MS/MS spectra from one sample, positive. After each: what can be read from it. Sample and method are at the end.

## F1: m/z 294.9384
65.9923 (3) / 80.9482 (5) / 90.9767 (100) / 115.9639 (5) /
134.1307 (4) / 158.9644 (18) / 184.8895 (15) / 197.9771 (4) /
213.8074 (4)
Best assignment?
Reads as inorganic or metal-containing ion. (p = 0.80). Elutes at 9.0 min.

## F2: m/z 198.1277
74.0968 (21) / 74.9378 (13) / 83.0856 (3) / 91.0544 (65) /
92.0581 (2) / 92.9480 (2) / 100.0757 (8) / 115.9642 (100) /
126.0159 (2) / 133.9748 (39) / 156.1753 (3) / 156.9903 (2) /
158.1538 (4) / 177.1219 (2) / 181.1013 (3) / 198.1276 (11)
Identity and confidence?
Ion formula C14H16N+; adduct and structure open. Much of the strong signal is not assigned to this ion. Elutes at 9.1 min.

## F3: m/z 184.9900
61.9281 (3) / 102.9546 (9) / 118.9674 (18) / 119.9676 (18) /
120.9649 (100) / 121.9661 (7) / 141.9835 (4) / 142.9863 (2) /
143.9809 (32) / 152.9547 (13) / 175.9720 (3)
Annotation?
Reads as inorganic or metal-containing ion. (p = 0.80). Elutes at 9.1 min.

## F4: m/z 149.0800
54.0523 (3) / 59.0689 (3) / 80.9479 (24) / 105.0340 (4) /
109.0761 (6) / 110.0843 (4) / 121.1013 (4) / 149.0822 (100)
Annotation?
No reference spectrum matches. No confident formula. Elutes at 9.1 min.

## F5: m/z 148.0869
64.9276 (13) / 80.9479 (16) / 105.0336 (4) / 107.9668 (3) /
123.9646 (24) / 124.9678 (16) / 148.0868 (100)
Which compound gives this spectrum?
Ion formula probably C8H10N3+. Elutes at 9.1 min.

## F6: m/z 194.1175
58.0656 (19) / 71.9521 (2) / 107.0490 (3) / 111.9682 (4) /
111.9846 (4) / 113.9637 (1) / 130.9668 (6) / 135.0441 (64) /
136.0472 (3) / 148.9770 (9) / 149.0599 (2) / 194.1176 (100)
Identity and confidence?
Likely formula C11H15NO2 ([M+H]+, ion C11H16NO2+). This scan alone may not settle the call. (p = 0.81). Elutes at 9.1 min.
Peaks: 58.0656 = C3H8N+ | 107.0490 = C7H7O+ (C4H9NO lost) | 135.0441 = C8H7O2+ (C3H9N lost) | 194.1176 = precursor
Structure candidates for C11H15NO2 [M+H]+, most likely first: Butyl 4-aminobenzoate, CCCCOC(=O)c1ccc(N)cc1 (29%) | pentyl pyridine-4-carboxylate, CCCCCOC(=O)c1ccncc1 (4%) | something else (67%)

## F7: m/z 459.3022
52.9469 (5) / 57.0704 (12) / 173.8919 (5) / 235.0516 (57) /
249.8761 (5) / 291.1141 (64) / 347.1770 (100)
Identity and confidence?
Likely formula C28H43O3P ([M+H]+, ion C28H44O3P+). (p = 0.89). Elutes at 9.1 min.
Peaks: 57.0704 = C4H9+ | 235.0516 = C12H12O3P+ | 291.1141 = C16H20O3P+ | 347.1770 = C20H28O3P+
Structure candidates for C28H43O3P [M+H]+, most likely first: bis(2,4-ditert-butylphenyl) hydrogen phosphite, CC(C)(C)c1ccc(OP(O)Oc2ccc(C(C)(C)C)cc2C(C)(C)C)c(C(C)(C)C)c1 (49%) | bis(3,5-ditert-butylphenyl) hydrogen phosphite, CC(C)(C)c1cc(OP(O)Oc2cc(C(C)(C)C)cc(C(C)(C)C)c2)cc(C(C)(C)C)c1 (3%) | bis(3,4-ditert-butylphenyl) hydrogen phosphite, CC(C)(C)c1ccc(OP(O)Oc2ccc(C(C)(C)C)c(C(C)(C)C)c2)cc1C(C)(C)C (3%) | something else (45%)

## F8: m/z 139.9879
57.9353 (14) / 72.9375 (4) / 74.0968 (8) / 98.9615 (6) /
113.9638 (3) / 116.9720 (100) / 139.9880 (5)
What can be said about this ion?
Reads as inorganic or metal-containing ion. This scan alone may not settle the call. (p = 0.78). Elutes at 9.1 min.

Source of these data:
Instrument: Q Exactive
Sample: run type: blank
Dataset: Fecal characterization test dataset
MassIVE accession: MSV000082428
